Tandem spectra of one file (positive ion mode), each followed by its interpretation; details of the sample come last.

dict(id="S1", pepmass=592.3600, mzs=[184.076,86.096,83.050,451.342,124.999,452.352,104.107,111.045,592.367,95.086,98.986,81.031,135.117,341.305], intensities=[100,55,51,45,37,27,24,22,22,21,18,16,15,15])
Ion formula probably C27H56NNaO9P+. Another ion of the same compound would help confirm this. (p = 0.83). RT = 3.5 min

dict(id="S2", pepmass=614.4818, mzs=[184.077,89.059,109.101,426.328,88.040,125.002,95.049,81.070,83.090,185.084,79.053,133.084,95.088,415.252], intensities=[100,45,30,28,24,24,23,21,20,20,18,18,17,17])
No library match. No formula scored well. Low-mass fragments fit 109.101 C8H13+, 89.059 C4H9O2+, 88.040 C3H6NO2+. RT = 3.5 min

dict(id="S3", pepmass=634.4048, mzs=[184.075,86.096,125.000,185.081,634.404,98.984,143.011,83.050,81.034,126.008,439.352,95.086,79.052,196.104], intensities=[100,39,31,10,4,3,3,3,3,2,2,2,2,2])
Tentatively the lipid PC 24:2;O (C32H60NO9P, [M+H]+). (p = 0.95). RT = 3.5 min

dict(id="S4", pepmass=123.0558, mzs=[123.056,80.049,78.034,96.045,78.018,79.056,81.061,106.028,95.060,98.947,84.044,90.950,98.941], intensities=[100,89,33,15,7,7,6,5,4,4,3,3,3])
[M+H]+ of C6H6N2O, probably Nicotinamide, NC(=O)c1cccnc1. Class: Pyridines and derivatives. (p = 0.87). RT = 3.3 min.
Chance of each structure for C6H6N2O [M+H]+: Nicotinamide, NC(=O)c1cccnc1 87%; none of these 13%

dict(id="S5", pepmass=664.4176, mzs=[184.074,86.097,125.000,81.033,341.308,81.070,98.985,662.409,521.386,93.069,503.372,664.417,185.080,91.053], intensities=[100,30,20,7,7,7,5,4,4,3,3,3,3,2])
Assigned ions: 184.074 C5H15NO4P+, 98.985 H4O4P+, 86.097 C5H12N+, 81.070 C6H9+, 81.033 C5H5O+. Ion formula probably C33H63NO10P+. RT = 3.4 min

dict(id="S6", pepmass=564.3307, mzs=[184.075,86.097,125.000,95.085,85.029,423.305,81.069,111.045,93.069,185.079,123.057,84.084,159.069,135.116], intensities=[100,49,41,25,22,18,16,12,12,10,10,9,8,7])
Ion formula probably C27H51NO9P+. (p = 0.76). RT = 3.2 min

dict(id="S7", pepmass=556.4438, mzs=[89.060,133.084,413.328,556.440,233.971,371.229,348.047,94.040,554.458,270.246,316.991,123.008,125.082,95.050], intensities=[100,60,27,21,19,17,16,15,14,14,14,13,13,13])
C28H62NO9+; most likely C28H58O9 as [M+NH4]+. No structure assigned. Much of the strong signal is not assigned to this ion. RT = 3.3 min

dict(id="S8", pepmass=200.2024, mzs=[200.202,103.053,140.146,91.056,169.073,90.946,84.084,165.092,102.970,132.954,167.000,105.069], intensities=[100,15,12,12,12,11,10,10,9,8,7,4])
Ion formula probably C12H26NO+. This scan alone may not settle the call. RT = 3.4 min

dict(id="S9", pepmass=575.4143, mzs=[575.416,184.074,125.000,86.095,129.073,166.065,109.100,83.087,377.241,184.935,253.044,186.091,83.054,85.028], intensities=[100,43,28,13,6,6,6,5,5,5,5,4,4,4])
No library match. No formula scored well. Low-mass fragments fit 85.028 C4H5O2+. RT = 3.5 min

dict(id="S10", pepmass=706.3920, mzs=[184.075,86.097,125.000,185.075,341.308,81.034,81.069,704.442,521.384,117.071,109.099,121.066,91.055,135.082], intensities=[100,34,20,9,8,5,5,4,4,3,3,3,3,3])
Main product ions: 341.308 C21H41O3+, 184.075 C5H15NO4P+, 86.097 C5H12N+, 81.034 C5H5O+. C34H61NO12P+; most likely C34H60NO12P as [M+H]+. No structure assigned. Class: Glycerophospholipids. (p = 0.77). RT = 3.5 min

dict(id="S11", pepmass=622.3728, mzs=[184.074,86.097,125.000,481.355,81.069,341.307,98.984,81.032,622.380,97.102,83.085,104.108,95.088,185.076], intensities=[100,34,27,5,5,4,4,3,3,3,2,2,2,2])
C30H57NO10P+; most likely C30H56NO10P as [M+H]+. No structure assigned. Class: Glycerophospholipids. (p = 0.71). RT = 3.3 min

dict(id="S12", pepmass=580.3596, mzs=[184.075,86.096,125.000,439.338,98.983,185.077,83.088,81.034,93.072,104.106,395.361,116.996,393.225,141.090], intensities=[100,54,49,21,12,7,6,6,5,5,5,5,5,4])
Ion formula probably C28H55NO9P+. This scan alone may not settle the call. (p = 0.81). RT = 3.7 min

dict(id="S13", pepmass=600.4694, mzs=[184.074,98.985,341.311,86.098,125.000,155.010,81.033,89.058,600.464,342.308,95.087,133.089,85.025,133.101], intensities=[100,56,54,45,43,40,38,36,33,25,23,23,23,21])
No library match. No formula scored well. Low-mass fragments fit 133.101 C10H13+, 95.087 C7H11+, 86.098 C5H12N+. RT = 3.3 min

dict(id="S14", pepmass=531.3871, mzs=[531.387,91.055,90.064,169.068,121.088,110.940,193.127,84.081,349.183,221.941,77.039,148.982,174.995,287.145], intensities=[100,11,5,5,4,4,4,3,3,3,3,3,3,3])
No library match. No formula scored well. Low-mass fragments fit 91.055 C7H7+, 84.081 C5H10N+, 77.039 C6H5+. RT = 3.5 min

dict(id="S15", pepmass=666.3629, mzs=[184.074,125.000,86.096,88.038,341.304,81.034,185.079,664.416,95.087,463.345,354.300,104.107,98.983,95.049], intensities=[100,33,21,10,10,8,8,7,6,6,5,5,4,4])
Main product ions: 184.074 C5H15NO4P+, 86.096 C5H12N+. Tentatively the lipid PS 25:2;O2 (C31H56NO12P, [M+H]+). (p = 0.85). RT = 3.4 min

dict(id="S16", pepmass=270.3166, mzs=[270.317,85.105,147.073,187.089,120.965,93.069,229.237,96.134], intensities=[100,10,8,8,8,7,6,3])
Ion formula probably C18H40N+. RT = 3.4 min

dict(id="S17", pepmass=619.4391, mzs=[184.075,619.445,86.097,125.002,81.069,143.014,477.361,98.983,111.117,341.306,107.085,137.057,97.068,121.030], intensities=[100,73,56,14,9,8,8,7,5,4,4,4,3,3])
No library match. No formula scored well. Low-mass fragments fit 86.097 C5H12N+, 81.069 C6H9+. RT = 3.5 min

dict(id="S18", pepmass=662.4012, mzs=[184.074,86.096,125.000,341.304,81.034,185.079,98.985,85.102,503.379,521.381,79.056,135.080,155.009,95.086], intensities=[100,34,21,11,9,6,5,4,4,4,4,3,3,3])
Assigned ions: 184.074 C5H15NO4P+, 98.985 H4O4P+, 86.096 C5H12N+, 85.102 C6H13+, 81.034 C5H5O+. Ion formula probably C33H61NO10P+. RT = 3.4 min

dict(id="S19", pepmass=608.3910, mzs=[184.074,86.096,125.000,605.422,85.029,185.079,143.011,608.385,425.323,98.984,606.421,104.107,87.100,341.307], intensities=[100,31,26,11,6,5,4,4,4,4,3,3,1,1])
Fragment formulas: 184.074 C5H15NO4P+, 86.096 C5H12N+, 85.029 C4H5O2+. Tentatively the lipid PC 22:1;O (C30H58NO9P, [M+H]+). (p = 0.64). RT = 3.3 min

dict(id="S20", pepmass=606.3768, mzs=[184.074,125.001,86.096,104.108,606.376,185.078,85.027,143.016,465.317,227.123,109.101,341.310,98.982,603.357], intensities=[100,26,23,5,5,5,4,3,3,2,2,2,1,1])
Tentatively the lipid PC 22:2;O (C30H56NO9P, [M+H]+). (p = 0.55). RT = 3.2 min

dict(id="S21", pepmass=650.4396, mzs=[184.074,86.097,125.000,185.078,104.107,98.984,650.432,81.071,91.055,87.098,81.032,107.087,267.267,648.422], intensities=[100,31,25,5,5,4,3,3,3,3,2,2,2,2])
Fragment formulas: 184.074 C5H15NO4P+, 104.107 C5H14NO+, 86.097 C5H12N+. Tentatively the lipid PC 25:1;O (C33H65NO9P, [M]+). (p = 0.68). RT = 3.5 min

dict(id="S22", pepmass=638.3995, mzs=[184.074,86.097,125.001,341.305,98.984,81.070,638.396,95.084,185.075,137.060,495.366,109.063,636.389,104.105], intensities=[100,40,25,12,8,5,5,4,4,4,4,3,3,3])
Fragments: 341.305 C21H41O3+, 184.074 C5H15NO4P+, 86.097 C5H12N+. Tentatively the lipid PC 23:1;O2 (C31H60NO10P, [M+H]+). (p = 0.61). RT = 3.3 min

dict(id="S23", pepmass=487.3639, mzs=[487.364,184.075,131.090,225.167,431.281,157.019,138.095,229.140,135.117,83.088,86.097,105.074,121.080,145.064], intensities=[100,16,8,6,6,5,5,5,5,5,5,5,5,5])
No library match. No formula scored well. Low-mass fragments fit 135.117 C10H15+, 86.097 C5H12N+. RT = 3.5 min

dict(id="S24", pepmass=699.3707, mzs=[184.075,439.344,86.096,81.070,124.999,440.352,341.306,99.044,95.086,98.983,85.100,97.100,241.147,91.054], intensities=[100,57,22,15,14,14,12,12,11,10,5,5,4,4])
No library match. Formula candidates: C44H48FN4O3+, score 0.40. Low-mass fragments fit 95.086 C7H11+, 86.096 C5H12N+, 81.070 C6H9+. RT = 3.5 min

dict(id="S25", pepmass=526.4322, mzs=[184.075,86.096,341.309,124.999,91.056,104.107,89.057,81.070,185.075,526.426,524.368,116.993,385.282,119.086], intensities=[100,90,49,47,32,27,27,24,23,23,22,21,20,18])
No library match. No formula scored well. Low-mass fragments fit 104.107 C5H14NO+, 86.096 C5H12N+, 81.070 C6H9+. RT = 3.5 min

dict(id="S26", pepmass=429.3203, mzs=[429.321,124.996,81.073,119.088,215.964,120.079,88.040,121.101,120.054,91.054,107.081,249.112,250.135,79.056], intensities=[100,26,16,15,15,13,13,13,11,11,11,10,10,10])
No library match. No formula scored well. Low-mass fragments fit 121.101 C9H13+, 91.054 C7H7+, 88.040 C3H6NO2+. RT = 3.4 min

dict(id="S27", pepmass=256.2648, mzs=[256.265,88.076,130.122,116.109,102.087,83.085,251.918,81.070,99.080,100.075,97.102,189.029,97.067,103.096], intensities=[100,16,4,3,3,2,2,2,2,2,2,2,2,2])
Fragment formulas: 130.122 C7H16NO+, 100.075 C5H10NO+, 99.080 C6H11O+, 88.076 C4H10NO+, 83.085 C6H11+, 81.070 C6H9+. C16H34NO+; most likely C16H33NO as [M+H]+. No structure assigned. (p = 0.88). RT = 3.7 min.
Chance of each structure for C16H33NO [M+H]+: Palmitamide, CCCCCCCCCCCCCCCC(N)=O 15%; none of these 85%

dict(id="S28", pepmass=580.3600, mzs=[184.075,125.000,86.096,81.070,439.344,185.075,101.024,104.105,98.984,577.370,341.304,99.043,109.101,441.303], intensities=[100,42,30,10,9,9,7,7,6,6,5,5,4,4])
Fragment formulas: 184.075 C5H15NO4P+, 86.096 C5H12N+, 81.070 C6H9+. Ion formula probably C28H55NO9P+. Class: Glycerophospholipids. (p = 0.87). RT = 3.3 min

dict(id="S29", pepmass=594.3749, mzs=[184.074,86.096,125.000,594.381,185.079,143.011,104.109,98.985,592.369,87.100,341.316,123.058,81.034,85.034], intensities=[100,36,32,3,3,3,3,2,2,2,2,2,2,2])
Probably PC 21:1;O, C29H57NO9P, as [M]+. (p = 0.83). RT = 3.1 min

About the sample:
Instrument: maXis
Study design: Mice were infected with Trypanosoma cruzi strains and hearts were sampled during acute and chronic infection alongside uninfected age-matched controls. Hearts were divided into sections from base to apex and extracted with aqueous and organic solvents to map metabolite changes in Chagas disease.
Sample: run type: blank
Title: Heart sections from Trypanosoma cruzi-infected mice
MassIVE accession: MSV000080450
